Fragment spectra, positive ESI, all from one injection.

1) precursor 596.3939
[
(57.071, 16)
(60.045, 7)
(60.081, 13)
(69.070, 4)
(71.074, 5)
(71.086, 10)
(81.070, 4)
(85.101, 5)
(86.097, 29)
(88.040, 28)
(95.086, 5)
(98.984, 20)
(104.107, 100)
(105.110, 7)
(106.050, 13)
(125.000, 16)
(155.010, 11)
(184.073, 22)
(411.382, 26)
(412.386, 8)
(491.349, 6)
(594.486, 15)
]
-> Tentatively the lipid LPS 23:0 (C29H58NO9P, [M+H]+). A better scan would help confirm this. (p = 0.69). RT = 217 s.
Assigned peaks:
  m/z 57.071 C4H9+
  m/z 60.045 C2H6NO+
  m/z 60.081 C3H10N+
  m/z 71.086 C5H11+
  m/z 85.101 C6H13+
  m/z 86.097 C5H12N+
  m/z 88.040 C3H6NO2+
  m/z 95.086 C7H11+
  m/z 98.984 H4O4P+
  m/z 104.107 C5H14NO+
  m/z 106.050 C3H8NO3+
  m/z 125.000 C2H6O4P+
  m/z 155.010 C3H8O5P+
  m/z 184.073 C5H15NO4P+
  m/z 411.382 C26H51O3+
  m/z 491.349 C26H52O6P+

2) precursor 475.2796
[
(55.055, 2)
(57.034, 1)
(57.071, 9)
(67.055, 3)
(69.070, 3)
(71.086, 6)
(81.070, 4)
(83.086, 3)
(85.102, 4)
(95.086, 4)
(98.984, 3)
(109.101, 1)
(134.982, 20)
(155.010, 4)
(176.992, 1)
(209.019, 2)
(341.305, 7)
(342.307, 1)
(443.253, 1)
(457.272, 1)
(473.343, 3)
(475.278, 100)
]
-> Likely CCCCCCCCCCCCCCCCCC(=O)OCC(O)COP(=O)(O)OC or a close isomer (C22H45O7P, [M+Na]+). Class: Glycerophospholipids. (p = 0.76). RT = 222 s.
Structure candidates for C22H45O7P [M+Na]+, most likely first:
  CCCCCCCCCCCCCCCCCC(=O)OCC(O)COP(=O)(O)OC (76%)
  none of these (24%)
Assigned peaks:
  m/z 55.055 C4H7+
  m/z 57.034 C3H5O+
  m/z 57.071 C4H9+
  m/z 67.055 C5H7+
  m/z 69.070 C5H9+
  m/z 71.086 C5H11+
  m/z 81.070 C6H9+
  m/z 83.086 C6H11+
  m/z 85.102 C6H13+
  m/z 95.086 C7H11+
  m/z 109.101 C8H13+
  m/z 134.982 CH5NaO4P+
  m/z 176.992 C3H7NaO5P+
  m/z 209.019 C4H11NaO6P+
  m/z 341.305 C21H41O3+
  m/z 443.253 C21H41NaO6P+ (CH4O lost)
  m/z 457.272 C22H43NaO6P+ (H2O lost)
  m/z 475.278 C22H45NaO7P+ (precursor)

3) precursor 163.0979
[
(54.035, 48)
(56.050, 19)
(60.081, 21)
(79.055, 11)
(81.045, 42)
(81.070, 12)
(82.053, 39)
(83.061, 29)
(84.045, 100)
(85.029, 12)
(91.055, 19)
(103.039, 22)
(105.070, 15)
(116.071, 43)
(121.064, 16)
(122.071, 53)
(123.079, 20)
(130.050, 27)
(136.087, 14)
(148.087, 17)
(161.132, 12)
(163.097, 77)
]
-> Composition C8H11N4+; not identified further. (p = 1.00). RT = 224 s.
Assigned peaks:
  m/z 54.035 C3H4N+
  m/z 56.050 C3H6N+
  m/z 79.055 C6H7+ (C2H4N4 lost)
  m/z 81.045 C4H5N2+ (C4H6N2 lost)
  m/z 81.070 C6H9+ (C2H2N4 lost)
  m/z 83.061 C4H7N2+ (C4H4N2 lost)
  m/z 121.064 C6H7N3+•
  m/z 122.071 C6H8N3+ (C2H3N lost)
  m/z 123.079 C6H9N3+•
  m/z 136.087 C7H10N3+ (HCN lost)
  m/z 163.097 C8H11N4+ (precursor)

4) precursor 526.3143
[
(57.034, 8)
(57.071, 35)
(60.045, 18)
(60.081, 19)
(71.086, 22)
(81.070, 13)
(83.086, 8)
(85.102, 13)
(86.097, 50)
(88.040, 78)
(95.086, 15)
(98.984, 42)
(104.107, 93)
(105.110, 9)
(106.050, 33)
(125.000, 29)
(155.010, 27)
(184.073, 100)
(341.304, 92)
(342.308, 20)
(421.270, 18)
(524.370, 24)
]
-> Tentatively the lipid LPS 18:0 (C24H48NO9P, [M+H]+). (p = 0.67). RT = 228 s.
Assigned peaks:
  m/z 57.034 C3H5O+
  m/z 57.071 C4H9+
  m/z 60.045 C2H6NO+
  m/z 60.081 C3H10N+
  m/z 71.086 C5H11+
  m/z 81.070 C6H9+
  m/z 83.086 C6H11+
  m/z 85.102 C6H13+
  m/z 86.097 C5H12N+
  m/z 88.040 C3H6NO2+
  m/z 95.086 C7H11+
  m/z 98.984 H4O4P+
  m/z 104.107 C5H14NO+
  m/z 106.050 C3H8NO3+
  m/z 125.000 C2H6O4P+
  m/z 155.010 C3H8O5P+
  m/z 184.073 C5H15NO4P+
  m/z 341.304 C21H41O3+
  m/z 421.270 C21H42O6P+

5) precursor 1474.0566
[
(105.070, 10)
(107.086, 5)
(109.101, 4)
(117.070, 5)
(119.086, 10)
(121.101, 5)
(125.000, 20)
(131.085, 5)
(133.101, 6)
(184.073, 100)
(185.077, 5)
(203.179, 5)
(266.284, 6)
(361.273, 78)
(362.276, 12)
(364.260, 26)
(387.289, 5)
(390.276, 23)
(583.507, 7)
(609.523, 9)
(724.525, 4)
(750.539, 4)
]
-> Fragments with one fitting formula: 133.101 C10H13+, 121.101 C9H13+, 119.086 C9H11+, 107.086 C8H11+, 105.070 C8H9+. RT = 237 s

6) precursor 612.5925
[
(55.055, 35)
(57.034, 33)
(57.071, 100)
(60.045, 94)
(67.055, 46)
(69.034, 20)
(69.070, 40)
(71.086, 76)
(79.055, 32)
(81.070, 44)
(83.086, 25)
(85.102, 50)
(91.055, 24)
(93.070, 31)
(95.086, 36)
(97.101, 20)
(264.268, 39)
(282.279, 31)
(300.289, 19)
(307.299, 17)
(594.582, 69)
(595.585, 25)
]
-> Probably Cer 38:0;O3, C38H77NO4, as [M+H]+. (p = 0.86). RT = 264 s.
Assigned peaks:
  m/z 55.055 C4H7+
  m/z 57.034 C3H5O+
  m/z 57.071 C4H9+
  m/z 60.045 C2H6NO+
  m/z 67.055 C5H7+
  m/z 69.034 C4H5O+
  m/z 69.070 C5H9+
  m/z 71.086 C5H11+
  m/z 79.055 C6H7+
  m/z 81.070 C6H9+
  m/z 83.086 C6H11+
  m/z 85.102 C6H13+
  m/z 91.055 C7H7+
  m/z 93.070 C7H9+
  m/z 95.086 C7H11+
  m/z 97.101 C7H13+
  m/z 264.268 C18H34N+
  m/z 282.279 C18H36NO+
  m/z 300.289 C18H38NO2+
  m/z 307.299 C21H39O+
  m/z 594.582 C38H76NO3+ (H2O lost)

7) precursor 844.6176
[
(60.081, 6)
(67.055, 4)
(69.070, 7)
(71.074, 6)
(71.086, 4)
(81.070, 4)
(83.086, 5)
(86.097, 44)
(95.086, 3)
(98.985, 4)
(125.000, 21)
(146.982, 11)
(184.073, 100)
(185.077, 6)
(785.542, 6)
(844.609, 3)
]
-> Fragments with one fitting formula: 86.097 C5H12N+, 69.070 C5H9+, 60.081 C3H10N+. RT = 274 s

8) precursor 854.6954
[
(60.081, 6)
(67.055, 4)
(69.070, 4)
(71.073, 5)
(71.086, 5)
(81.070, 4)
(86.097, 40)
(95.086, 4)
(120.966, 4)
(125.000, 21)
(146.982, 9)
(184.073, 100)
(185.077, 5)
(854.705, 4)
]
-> Likely formula C50H96NO7P ([M+H]+, ion C50H97NO7P+). (p = 0.83). RT = 330 s.
Assigned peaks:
  m/z 60.081 C3H10N+
  m/z 67.055 C5H7+
  m/z 69.070 C5H9+
  m/z 71.086 C5H11+
  m/z 81.070 C6H9+
  m/z 86.097 C5H12N+
  m/z 125.000 C2H6O4P+
  m/z 184.073 C5H15NO4P+
  m/z 854.705 C50H97NO7P+ (precursor)

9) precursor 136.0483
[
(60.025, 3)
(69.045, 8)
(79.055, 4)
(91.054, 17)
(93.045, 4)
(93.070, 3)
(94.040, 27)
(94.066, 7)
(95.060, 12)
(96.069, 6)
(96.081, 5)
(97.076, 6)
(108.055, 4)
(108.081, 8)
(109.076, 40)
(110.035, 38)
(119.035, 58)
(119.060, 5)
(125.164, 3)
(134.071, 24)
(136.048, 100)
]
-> Fragments with one fitting formula: 69.045 C3H5N2+. RT = 330 s

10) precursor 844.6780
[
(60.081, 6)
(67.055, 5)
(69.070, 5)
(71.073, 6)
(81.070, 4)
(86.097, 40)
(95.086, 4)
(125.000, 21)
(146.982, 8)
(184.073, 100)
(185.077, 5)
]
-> Fragments with one fitting formula: 86.097 C5H12N+, 60.081 C3H10N+. RT = 331 s

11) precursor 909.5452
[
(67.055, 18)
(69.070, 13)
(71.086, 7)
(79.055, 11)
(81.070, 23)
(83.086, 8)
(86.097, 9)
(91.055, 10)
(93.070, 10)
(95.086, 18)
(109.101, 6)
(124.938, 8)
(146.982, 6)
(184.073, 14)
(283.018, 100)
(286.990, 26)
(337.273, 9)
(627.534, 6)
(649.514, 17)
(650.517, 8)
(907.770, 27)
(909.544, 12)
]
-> Likely formula C47H83O13P ([M+Na]+, ion C47H83NaO13P+). Class: Glycerophospholipids. (p = 0.87). RT = 332 s.
Assigned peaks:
  m/z 67.055 C5H7+
  m/z 69.070 C5H9+
  m/z 71.086 C5H11+
  m/z 79.055 C6H7+
  m/z 81.070 C6H9+
  m/z 83.086 C6H11+
  m/z 91.055 C7H7+
  m/z 93.070 C7H9+
  m/z 95.086 C7H11+
  m/z 109.101 C8H13+
  m/z 146.982 C2H5NaO4P+
  m/z 184.073 C9H12O4+•
  m/z 283.018 C6H13NaO9P+
  m/z 909.544 C47H83NaO13P+ (precursor)

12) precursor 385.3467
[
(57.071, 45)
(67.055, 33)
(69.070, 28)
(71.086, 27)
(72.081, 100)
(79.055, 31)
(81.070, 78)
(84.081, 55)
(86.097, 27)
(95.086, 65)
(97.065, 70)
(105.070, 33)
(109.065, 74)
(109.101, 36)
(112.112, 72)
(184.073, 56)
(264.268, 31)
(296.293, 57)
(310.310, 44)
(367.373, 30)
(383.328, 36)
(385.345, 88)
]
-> Fragments with one fitting formula: 112.112 C7H14N+, 109.101 C8H13+, 105.070 C8H9+, 97.065 C6H9O+, 95.086 C7H11+, 86.097 C5H12N+, 84.081 C5H10N+, 81.070 C6H9+, 79.055 C6H7+, 72.081 C4H10N+, 71.086 C5H11+, 69.070 C5H9+, 67.055 C5H7+, 57.071 C4H9+. RT = 343 s

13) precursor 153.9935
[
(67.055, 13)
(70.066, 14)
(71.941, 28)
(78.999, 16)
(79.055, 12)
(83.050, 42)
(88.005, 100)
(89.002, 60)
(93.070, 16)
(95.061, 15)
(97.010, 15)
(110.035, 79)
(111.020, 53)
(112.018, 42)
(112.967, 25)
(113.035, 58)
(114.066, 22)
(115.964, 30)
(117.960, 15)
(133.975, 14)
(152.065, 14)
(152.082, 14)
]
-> No annotation. RT = 344 s

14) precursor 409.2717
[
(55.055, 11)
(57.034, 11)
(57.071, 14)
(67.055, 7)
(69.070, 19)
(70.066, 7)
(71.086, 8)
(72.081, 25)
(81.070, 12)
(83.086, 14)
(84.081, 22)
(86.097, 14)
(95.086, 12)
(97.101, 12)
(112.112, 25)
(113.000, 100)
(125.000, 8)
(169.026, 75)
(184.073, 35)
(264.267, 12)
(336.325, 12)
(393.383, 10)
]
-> Fragments with one fitting formula: 112.112 C7H14N+, 97.101 C7H13+, 95.086 C7H11+, 86.097 C5H12N+, 84.081 C5H10N+, 83.086 C6H11+, 81.070 C6H9+, 72.081 C4H10N+, 71.086 C5H11+, 70.066 C4H8N+, 69.070 C5H9+, 67.055 C5H7+, 57.071 C4H9+, 57.034 C3H5O+, 55.055 C4H7+. RT = 346 s

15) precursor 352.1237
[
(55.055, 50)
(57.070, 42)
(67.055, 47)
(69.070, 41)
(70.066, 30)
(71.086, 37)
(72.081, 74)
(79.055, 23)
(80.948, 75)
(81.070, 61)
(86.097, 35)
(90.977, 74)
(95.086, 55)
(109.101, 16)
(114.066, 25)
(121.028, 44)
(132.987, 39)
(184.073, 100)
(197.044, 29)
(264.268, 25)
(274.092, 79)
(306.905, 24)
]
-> Fragments with one fitting formula: 114.066 C4H8N3O+, 109.101 C8H13+, 95.086 C7H11+, 86.097 C5H12N+, 81.070 C6H9+, 79.055 C6H7+, 72.081 C4H10N+, 71.086 C5H11+, 70.066 C4H8N+, 69.070 C5H9+, 67.055 C5H7+, 57.070 C4H9+, 55.055 C4H7+. RT = 347 s

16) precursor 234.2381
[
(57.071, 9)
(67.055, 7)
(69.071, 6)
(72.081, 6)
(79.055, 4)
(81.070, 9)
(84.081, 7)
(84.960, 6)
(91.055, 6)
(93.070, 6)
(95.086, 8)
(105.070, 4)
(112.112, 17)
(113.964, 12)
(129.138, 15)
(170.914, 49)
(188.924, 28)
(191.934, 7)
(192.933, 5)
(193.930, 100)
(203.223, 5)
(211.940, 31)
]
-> Unknown. RT = 353 s

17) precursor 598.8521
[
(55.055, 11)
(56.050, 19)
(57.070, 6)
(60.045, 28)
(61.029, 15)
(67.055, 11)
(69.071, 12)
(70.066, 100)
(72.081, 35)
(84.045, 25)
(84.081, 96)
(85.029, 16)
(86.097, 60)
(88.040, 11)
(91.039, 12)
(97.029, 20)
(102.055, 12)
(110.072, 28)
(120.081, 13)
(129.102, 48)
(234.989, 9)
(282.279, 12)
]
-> Fragments with one fitting formula: 120.081 C8H10N+, 110.072 C5H8N3+, 102.055 C4H8NO2+, 97.029 C5H5O2+, 91.039 C3H7O3+, 88.040 C3H6NO2+, 86.097 C5H12N+, 85.029 C4H5O2+, 84.081 C5H10N+, 84.045 C4H6NO+, 72.081 C4H10N+, 70.066 C4H8N+, 69.071 C5H9+, 67.055 C5H7+, 61.029 C2H5O2+, 60.045 C2H6NO+, 57.070 C4H9+, 56.050 C3H6N+, 55.055 C4H7+. RT = 355 s

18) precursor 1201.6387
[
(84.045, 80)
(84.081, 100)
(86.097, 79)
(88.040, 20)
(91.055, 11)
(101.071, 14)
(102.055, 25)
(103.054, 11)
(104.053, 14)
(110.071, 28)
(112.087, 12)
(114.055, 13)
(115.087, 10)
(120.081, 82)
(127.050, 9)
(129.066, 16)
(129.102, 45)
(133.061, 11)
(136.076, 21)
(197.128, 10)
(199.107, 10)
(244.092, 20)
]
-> Fragments with one fitting formula: 129.066 C5H9N2O2+, 127.050 C5H7N2O2+, 120.081 C8H10N+, 115.087 C5H11N2O+, 114.055 C5H8NO2+, 112.087 C5H10N3+, 110.071 C5H8N3+, 103.054 C8H7+, 102.055 C4H8NO2+, 101.071 C4H9N2O+, 91.055 C7H7+, 88.040 C3H6NO2+, 86.097 C5H12N+, 84.081 C5H10N+, 84.045 C4H6NO+. RT = 360 s

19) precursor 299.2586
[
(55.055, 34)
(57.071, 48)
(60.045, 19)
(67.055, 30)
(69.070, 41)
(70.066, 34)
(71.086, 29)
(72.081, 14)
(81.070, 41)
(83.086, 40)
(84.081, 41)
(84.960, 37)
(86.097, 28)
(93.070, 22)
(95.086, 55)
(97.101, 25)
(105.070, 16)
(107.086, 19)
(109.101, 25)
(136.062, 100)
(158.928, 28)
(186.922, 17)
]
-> Fragments with one fitting formula: 109.101 C8H13+, 97.101 C7H13+, 95.086 C7H11+, 93.070 C7H9+, 86.097 C5H12N+, 84.081 C5H10N+, 83.086 C6H11+, 81.070 C6H9+, 72.081 C4H10N+, 71.086 C5H11+, 70.066 C4H8N+, 69.070 C5H9+, 67.055 C5H7+, 60.045 C2H6NO+, 57.071 C4H9+, 55.055 C4H7+. RT = 361 s

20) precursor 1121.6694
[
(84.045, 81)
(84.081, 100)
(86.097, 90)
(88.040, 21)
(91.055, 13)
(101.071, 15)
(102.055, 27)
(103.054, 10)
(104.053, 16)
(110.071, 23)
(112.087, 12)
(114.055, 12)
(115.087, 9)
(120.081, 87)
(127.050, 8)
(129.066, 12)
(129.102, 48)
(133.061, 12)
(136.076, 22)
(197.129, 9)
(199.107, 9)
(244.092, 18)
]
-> Fragments with one fitting formula: 129.066 C5H9N2O2+, 127.050 C5H7N2O2+, 120.081 C8H10N+, 115.087 C5H11N2O+, 114.055 C5H8NO2+, 112.087 C5H10N3+, 110.071 C5H8N3+, 103.054 C8H7+, 102.055 C4H8NO2+, 101.071 C4H9N2O+, 91.055 C7H7+, 88.040 C3H6NO2+, 86.097 C5H12N+, 84.081 C5H10N+, 84.045 C4H6NO+. RT = 361 s

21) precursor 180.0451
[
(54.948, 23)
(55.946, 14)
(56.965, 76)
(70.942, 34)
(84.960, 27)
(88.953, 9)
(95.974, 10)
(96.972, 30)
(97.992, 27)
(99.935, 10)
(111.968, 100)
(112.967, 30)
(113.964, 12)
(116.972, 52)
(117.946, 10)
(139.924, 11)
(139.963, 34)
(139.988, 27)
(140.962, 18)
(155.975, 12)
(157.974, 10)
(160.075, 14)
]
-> Likely inorganic or metal-containing ion. (p = 0.80). RT = 362 s

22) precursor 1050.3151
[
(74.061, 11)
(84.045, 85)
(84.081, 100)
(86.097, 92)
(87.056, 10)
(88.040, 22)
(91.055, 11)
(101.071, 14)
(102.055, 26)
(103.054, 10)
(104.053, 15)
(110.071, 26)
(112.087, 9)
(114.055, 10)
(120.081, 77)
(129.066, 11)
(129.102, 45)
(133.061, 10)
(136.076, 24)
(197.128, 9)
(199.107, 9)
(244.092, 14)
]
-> Fragments with one fitting formula: 129.066 C5H9N2O2+, 120.081 C8H10N+, 114.055 C5H8NO2+, 112.087 C5H10N3+, 110.071 C5H8N3+, 103.054 C8H7+, 102.055 C4H8NO2+, 101.071 C4H9N2O+, 91.055 C7H7+, 88.040 C3H6NO2+, 87.056 C3H7N2O+, 86.097 C5H12N+, 84.081 C5H10N+, 84.045 C4H6NO+, 74.061 C3H8NO+. RT = 363 s

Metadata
Species: Mus musculus
Mass spectrometer: Q Exactive Plus
Study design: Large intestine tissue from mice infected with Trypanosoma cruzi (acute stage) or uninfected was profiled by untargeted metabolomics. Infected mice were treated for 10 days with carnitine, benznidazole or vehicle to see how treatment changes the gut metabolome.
Treatment: carnitine
Material: large intestine tissue
Intestine segment position: C
Health: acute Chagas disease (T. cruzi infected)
Time: 10 days of treatment
Title: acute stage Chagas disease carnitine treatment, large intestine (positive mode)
